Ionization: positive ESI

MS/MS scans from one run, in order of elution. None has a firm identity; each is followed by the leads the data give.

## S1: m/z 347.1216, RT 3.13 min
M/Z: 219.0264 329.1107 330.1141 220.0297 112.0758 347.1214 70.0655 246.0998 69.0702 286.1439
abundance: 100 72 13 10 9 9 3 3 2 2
ion: - [C15H16F3N2O3+ (H2O lost)] - - [C6H10NO+ from *CC1CCCC(=O)N1] [C15H18F3N2O4+ (precursor)] - - - -
Call: [M+H]+ of C15H17F3N2O4, probably meta-O-Dealkylated flecainide lactam, O=C1CCCC(CNC(=O)c2cc(O)ccc2OCC(F)(F)F)N1. Estimated probability 0.72.
Candidates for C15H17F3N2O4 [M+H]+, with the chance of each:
meta-O-Dealkylated flecainide lactam, O=C1CCCC(CNC(=O)c2cc(O)ccc2OCC(F)(F)F)N1: 72%
none of these: 28%

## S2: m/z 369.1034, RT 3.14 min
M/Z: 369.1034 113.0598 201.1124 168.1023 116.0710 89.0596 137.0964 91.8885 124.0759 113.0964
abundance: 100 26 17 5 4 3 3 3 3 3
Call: Small ions: 168.1023 C9H14NO2+, 137.0964 C9H13O+, 124.0759 C7H10NO+, 116.0710 C5H10NO2+, 113.0964 C7H13O+, 113.0598 C6H9O2+, 89.0596 C4H9O2+. Tentative formulas, best first: C14H17N4O8+, score 0.09.

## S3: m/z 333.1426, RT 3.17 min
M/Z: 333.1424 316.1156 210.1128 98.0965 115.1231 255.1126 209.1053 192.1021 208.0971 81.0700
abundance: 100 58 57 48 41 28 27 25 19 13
ion: [C15H20F3N2O3+ (precursor)] [C15H17F3NO3+ (NH3 lost)] [C11H16NO3+] [C6H12N+ from *CC1CCCCN1] [C6H15N2+ from *NCC1CCCCN1] - [C11H15NO3+•] [C11H14NO2+] [C11H14NO3+] [C6H9+]
Call: [M+H]+ of C15H19F3N2O3, probably Flecainide meta-O-dealkylated, O=C(NCC1CCCCN1)c1cc(O)ccc1OCC(F)(F)F. A better scan would help confirm this. Estimated probability 0.70.
Candidates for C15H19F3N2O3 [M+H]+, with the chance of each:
Flecainide meta-O-dealkylated, O=C(NCC1CCCCN1)c1cc(O)ccc1OCC(F)(F)F: 70%
none of these: 30%

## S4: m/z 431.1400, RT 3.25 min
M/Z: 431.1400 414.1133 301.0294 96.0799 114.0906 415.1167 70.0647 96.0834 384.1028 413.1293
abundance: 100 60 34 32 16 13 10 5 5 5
ion: [C17H21F6N2O4+ (precursor)] [C17H18F6NO4+ (NH3 lost)] [C11H7F6O3+] [C6H10N+] [C6H12NO+] - [C4H8N+] - [C16H16F6NO3+ (CH5NO lost)] [C17H19F6N2O3+ (H2O lost)]
Call: Likely formula C17H20F6N2O4 ([M+H]+, ion C17H21F6N2O4+). Estimated probability 0.81.
Candidates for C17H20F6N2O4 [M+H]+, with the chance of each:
O=C(NCC1NCCCC1O)c1cc(OCC(F)(F)F)ccc1OCC(F)(F)F (in silico): 15%
O=C(NCC1CC(O)CCN1)c1cc(OCC(F)(F)F)ccc1OCC(F)(F)F (in silico): 3%
none of these: 82%

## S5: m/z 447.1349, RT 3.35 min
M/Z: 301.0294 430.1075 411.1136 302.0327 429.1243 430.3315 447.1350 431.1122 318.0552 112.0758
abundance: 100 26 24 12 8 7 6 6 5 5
ion: [C16H11Cl2N2+] [C22H22Cl2N3O2+ (NH3 lost)] [C22H21Cl2N4+ (2 H2O lost)] - [C22H23Cl2N4O+ (H2O lost)] - [C22H25Cl2N4O2+ (precursor)] - - [C6H10NO+]
Call: Best ion formula, uncertain: C22H25Cl2N4O2+. Estimated probability 0.51.

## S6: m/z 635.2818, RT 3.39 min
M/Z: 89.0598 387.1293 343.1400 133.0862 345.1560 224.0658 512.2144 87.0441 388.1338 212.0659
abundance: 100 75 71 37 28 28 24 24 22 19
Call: Small ions: 133.0862 C6H13O3+, 89.0598 C4H9O2+, 87.0441 C4H7O2+.

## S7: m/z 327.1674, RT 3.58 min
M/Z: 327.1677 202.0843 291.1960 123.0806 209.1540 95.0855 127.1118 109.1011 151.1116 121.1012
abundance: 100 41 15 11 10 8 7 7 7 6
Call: Small ions: 151.1116 C10H15O+, 127.1118 C8H15O+, 123.0806 C8H11O+, 121.1012 C9H13+, 109.1011 C8H13+, 95.0855 C7H11+.

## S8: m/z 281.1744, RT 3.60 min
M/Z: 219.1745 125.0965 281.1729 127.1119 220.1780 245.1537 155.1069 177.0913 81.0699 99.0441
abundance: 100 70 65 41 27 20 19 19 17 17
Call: Losses from the precursor: 2 H2O to 245.1537. Small ions: 155.1069 C9H15O2+, 127.1119 C8H15O+, 125.0965 C8H13O+, 99.0441 C5H7O2+, 81.0699 C6H9+.

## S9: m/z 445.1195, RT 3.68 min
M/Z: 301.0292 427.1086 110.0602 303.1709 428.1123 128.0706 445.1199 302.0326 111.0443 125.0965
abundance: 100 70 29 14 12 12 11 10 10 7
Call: Losses from the precursor: H2O to 427.1086. Small ions: 128.0706 C6H10NO2+, 125.0965 C8H13O+, 111.0443 C6H7O2+, 110.0602 C6H8NO+.

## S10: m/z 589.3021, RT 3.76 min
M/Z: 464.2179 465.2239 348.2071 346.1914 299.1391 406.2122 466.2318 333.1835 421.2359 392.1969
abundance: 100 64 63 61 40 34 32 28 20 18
ion: [C26H30N3O5+] - [C22H26N3O+] [C22H24N3O+] [C17H19N2O3+] [C24H28N3O3+] - [C21H23N3O+•] [C25H31N3O3+•] [C23H26N3O3+]
Call: Likely formula C33H40N4O6 ([M+H]+, ion C33H41N4O6+). Estimated probability 0.85.
Candidates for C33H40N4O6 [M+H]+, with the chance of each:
CC=C1C(=CC2=NC(=Cc3[nH]c(CC4NC(=O)C(CC)=C4C)c(C)c3CCC(=O)O)C(CCC(=O)O)=C2C)NC(=O)C1C (in silico): 13%
none of these: 87%

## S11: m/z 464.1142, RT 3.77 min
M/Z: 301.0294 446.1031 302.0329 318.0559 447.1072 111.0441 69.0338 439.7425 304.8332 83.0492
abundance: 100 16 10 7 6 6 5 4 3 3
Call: Losses from the precursor: H2O to 446.1031. Small ions: 111.0441 C6H7O2+, 69.0338 C4H5O+.

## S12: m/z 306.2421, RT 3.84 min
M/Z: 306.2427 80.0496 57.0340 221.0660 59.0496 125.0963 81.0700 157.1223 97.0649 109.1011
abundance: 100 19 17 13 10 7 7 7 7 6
ion: [C19H32NO2+ (precursor)] [C5H6N+] [C3H5O+] - [C3H7O+] [C8H13O+] [C6H9+] [C9H17O2+] [C6H9O+] [C8H13+]
Call: Best ion formula, uncertain: C19H32NO2+. Estimated probability 0.68.

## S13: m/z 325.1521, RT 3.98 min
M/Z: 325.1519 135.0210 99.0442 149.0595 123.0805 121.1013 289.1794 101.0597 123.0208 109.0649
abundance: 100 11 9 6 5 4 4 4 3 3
ion: [C17H22N2NaO3+ (precursor)] - [C5H7O2+] [C9H9O2+] [C8H11O+] [C9H13+] - [C5H9O2+] - [C7H9O+]
Call: Best ion formula, uncertain: C17H22N2NaO3+. Another ion of the same compound would help confirm this. Estimated probability 0.70.

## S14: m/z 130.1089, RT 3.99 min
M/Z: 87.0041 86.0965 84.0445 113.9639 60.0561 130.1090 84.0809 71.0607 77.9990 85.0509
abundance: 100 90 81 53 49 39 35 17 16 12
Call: Best ion formula, uncertain: C4H12N5+. Some main peaks are unassigned, so the spectrum may be mixed.

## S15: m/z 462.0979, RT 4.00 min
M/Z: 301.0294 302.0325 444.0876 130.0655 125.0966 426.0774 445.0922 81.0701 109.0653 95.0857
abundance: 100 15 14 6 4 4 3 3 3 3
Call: Losses from the precursor: H2O to 444.0876. Small ions: 130.0655 C9H8N+. Tentative formulas, best first: C22H22Cl2N3O4+, score 0.10.
